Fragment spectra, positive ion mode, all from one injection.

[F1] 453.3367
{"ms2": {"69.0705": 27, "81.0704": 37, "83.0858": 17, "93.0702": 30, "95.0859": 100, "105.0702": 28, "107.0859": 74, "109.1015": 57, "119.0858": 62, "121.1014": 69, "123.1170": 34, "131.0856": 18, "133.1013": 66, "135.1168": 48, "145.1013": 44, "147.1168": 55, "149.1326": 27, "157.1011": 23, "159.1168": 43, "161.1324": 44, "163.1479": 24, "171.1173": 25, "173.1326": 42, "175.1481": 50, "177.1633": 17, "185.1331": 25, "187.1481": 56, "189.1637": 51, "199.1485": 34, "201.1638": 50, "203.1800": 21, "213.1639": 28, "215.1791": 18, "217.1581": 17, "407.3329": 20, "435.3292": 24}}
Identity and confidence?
By mass alone: 171.1173 C13H15+, 157.1011 C12H13+, 131.0856 C10H11+, 119.0858 C9H11+, 109.1015 C8H13+, 107.0859 C8H11+, 105.0702 C8H9+, 95.0859 C7H11+, 93.0702 C7H9+, 83.0858 C6H11+, 81.0704 C6H9+, 69.0705 C5H9+. No formula scored well. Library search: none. It comes off at 282 s.

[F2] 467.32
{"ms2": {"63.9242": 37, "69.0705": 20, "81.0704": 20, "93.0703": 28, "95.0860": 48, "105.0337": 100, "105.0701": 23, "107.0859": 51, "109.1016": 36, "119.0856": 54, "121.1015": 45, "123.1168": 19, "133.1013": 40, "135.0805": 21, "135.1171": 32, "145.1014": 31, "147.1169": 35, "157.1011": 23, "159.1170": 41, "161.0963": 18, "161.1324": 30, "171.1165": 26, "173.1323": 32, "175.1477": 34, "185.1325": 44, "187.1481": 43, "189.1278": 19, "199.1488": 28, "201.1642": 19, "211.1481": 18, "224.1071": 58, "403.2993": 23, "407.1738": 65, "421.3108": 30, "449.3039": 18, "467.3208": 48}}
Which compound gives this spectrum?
By mass alone: 171.1165 C13H15+, 157.1011 C12H13+, 119.0856 C9H11+, 109.1016 C8H13+, 107.0859 C8H11+, 105.0701 C8H9+, 95.0860 C7H11+, 93.0703 C7H9+, 81.0704 C6H9+, 69.0705 C5H9+. No formula scored well. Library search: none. It comes off at 282 s.

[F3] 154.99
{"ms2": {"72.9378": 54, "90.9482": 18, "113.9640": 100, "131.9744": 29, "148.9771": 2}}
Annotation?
Likely inorganic or metal-containing ion. It comes off at 283 s.

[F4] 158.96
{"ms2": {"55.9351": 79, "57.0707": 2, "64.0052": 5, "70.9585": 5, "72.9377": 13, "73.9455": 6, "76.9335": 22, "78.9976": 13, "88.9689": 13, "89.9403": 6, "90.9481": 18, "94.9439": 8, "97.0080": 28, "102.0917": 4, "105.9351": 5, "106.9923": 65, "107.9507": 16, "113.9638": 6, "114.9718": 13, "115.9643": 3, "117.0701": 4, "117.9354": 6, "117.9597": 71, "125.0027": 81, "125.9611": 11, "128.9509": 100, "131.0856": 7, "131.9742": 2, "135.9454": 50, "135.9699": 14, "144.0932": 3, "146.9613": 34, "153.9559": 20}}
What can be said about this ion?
Likely inorganic or metal-containing ion. It comes off at 283 s.

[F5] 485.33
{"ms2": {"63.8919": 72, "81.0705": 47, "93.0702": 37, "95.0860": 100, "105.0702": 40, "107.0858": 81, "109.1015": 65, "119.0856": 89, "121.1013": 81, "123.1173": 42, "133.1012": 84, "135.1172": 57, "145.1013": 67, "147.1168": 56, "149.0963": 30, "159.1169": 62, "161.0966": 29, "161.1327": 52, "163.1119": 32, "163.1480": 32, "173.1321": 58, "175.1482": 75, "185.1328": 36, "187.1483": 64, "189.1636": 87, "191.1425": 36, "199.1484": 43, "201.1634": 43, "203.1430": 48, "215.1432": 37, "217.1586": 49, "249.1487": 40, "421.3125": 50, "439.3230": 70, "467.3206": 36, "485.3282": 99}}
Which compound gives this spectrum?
By mass alone: 149.0963 C10H13O+, 119.0856 C9H11+, 109.1015 C8H13+, 107.0858 C8H11+, 105.0702 C8H9+, 95.0860 C7H11+, 93.0702 C7H9+, 81.0705 C6H9+. No formula scored well. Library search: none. It comes off at 284 s.

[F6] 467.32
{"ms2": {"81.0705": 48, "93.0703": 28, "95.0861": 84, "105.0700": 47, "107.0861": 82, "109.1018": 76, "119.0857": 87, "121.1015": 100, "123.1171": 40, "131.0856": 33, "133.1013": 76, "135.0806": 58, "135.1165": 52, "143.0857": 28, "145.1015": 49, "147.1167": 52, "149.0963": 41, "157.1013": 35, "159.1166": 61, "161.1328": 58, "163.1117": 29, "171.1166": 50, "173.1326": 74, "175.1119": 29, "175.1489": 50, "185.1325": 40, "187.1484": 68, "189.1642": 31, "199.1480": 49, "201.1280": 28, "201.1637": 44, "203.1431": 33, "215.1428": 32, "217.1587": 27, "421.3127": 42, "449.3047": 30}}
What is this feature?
By mass alone: 171.1166 C13H15+, 157.1013 C12H13+, 149.0963 C10H13O+, 143.0857 C11H11+, 135.0806 C9H11O+, 131.0856 C10H11+, 119.0857 C9H11+, 109.1018 C8H13+, 107.0861 C8H11+, 105.0700 C8H9+, 95.0861 C7H11+, 93.0703 C7H9+, 81.0705 C6H9+. No formula scored well. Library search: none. It comes off at 286 s.

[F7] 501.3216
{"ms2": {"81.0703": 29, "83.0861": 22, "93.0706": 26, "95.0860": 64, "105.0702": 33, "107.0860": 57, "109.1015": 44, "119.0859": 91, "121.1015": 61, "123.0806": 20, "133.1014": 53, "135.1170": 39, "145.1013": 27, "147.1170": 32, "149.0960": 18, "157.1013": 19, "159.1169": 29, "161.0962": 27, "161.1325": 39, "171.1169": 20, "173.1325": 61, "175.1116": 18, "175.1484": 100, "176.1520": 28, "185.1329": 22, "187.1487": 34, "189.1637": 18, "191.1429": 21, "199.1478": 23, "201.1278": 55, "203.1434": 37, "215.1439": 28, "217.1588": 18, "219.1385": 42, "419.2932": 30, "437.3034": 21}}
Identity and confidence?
By mass alone: 171.1169 C13H15+, 157.1013 C12H13+, 123.0806 C8H11O+, 119.0859 C9H11+, 109.1015 C8H13+, 107.0860 C8H11+, 105.0702 C8H9+, 95.0860 C7H11+, 93.0706 C7H9+, 83.0861 C6H11+, 81.0703 C6H9+. No formula scored well. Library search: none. It comes off at 286 s.

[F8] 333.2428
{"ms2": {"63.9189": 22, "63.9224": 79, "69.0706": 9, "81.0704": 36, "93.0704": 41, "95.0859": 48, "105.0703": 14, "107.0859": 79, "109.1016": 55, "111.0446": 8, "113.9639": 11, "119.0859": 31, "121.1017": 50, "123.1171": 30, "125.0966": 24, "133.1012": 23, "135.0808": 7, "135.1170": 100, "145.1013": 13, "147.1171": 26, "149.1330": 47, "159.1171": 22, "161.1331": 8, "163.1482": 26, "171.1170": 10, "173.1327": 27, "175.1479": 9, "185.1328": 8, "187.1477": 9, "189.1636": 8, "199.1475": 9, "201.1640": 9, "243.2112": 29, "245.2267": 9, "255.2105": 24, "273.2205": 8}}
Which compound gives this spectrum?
By mass alone: 171.1170 C13H15+, 135.0808 C9H11O+, 125.0966 C8H13O+, 119.0859 C9H11+, 111.0446 C6H7O2+, 109.1016 C8H13+, 107.0859 C8H11+, 105.0703 C8H9+, 95.0859 C7H11+, 93.0704 C7H9+, 81.0704 C6H9+, 69.0706 C5H9+. No formula scored well. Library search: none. It comes off at 286 s.

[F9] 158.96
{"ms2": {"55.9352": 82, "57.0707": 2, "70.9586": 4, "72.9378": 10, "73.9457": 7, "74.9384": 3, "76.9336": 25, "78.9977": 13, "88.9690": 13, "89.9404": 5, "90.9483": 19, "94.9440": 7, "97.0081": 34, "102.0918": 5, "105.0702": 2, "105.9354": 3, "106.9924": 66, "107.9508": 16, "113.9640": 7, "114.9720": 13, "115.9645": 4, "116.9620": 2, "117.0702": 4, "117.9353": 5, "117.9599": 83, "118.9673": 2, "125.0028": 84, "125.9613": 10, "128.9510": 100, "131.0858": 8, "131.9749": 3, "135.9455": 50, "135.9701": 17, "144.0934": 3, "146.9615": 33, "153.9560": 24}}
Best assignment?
Likely calcium adduct ion: CaC4H2NO2Na+. It comes off at 287 s.

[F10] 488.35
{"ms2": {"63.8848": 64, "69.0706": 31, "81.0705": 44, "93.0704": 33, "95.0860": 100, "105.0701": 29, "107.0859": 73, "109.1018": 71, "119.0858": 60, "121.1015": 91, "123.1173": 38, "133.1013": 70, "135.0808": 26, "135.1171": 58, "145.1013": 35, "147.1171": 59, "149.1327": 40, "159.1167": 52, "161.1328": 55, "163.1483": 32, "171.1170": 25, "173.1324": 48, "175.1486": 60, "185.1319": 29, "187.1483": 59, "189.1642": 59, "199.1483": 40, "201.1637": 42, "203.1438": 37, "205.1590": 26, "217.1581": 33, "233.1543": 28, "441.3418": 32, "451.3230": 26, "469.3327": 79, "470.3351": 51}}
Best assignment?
By mass alone: 171.1170 C13H15+, 135.0808 C9H11O+, 119.0858 C9H11+, 109.1018 C8H13+, 107.0859 C8H11+, 105.0701 C8H9+, 95.0860 C7H11+, 93.0704 C7H9+, 81.0705 C6H9+, 69.0706 C5H9+. No formula scored well. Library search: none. It comes off at 287 s.

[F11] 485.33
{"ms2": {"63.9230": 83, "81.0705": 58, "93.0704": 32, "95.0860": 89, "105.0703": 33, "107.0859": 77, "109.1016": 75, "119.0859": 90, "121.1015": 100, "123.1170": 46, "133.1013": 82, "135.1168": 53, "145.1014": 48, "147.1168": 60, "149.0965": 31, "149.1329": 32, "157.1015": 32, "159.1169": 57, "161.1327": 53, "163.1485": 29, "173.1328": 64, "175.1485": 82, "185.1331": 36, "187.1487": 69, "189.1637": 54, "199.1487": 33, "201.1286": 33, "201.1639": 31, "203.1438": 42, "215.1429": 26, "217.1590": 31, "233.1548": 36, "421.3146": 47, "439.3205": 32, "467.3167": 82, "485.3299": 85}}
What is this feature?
By mass alone: 157.1015 C12H13+, 149.0965 C10H13O+, 119.0859 C9H11+, 109.1016 C8H13+, 107.0859 C8H11+, 105.0703 C8H9+, 95.0860 C7H11+, 93.0704 C7H9+, 81.0705 C6H9+. No formula scored well. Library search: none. It comes off at 287 s.

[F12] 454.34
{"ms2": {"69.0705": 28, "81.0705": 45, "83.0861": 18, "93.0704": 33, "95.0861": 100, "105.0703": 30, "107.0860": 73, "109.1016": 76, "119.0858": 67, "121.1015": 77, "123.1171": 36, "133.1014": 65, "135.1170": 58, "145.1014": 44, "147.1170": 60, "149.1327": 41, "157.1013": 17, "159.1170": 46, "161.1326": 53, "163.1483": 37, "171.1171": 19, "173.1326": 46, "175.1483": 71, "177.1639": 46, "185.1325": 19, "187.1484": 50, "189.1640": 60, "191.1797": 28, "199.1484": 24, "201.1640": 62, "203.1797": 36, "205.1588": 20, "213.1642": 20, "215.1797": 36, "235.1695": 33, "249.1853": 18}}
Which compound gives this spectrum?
Composition C30H45O3+; not identified further. The selected precursor is its M+1 isotope peak. It comes off at 287 s.

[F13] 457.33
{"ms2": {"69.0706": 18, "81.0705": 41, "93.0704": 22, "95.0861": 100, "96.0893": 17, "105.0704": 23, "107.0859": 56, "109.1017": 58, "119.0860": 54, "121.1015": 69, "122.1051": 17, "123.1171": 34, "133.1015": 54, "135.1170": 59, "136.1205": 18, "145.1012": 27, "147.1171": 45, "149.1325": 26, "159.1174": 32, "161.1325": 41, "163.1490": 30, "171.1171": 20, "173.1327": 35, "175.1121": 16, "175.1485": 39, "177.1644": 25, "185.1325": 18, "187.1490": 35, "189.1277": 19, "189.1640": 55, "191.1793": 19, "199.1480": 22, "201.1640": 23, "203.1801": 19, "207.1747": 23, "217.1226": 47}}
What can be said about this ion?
By mass alone: 171.1171 C13H15+, 119.0860 C9H11+, 109.1017 C8H13+, 107.0859 C8H11+, 105.0704 C8H9+, 95.0861 C7H11+, 93.0704 C7H9+, 81.0705 C6H9+, 69.0706 C5H9+. No formula scored well. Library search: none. It comes off at 287 s.

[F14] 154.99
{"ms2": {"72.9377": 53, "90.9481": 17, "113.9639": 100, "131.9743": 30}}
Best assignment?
Likely inorganic or metal-containing ion. It comes off at 290 s.

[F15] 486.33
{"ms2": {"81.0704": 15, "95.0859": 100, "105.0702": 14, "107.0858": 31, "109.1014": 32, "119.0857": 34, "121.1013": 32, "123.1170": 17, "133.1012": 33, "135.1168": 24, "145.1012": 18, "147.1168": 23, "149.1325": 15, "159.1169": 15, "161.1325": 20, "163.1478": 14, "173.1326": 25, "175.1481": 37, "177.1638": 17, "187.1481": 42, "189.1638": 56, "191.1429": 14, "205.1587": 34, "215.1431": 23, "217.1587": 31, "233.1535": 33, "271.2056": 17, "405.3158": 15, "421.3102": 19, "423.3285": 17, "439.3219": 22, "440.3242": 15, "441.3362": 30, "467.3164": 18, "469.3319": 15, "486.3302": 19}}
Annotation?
Ion formula probably C30H45O5+. The selected precursor is its M+1 isotope peak. It comes off at 290 s.

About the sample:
Sample origin: Euphorbiaceae
Instrument: Q-Exactive Plus
Study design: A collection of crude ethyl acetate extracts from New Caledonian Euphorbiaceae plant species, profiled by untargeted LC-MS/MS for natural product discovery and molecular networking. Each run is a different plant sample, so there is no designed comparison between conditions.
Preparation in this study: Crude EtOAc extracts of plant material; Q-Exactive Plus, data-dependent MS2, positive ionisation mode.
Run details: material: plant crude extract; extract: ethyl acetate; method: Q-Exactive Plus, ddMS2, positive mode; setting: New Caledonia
Dataset: New Caledonian Euphorbiaceae part1
Repository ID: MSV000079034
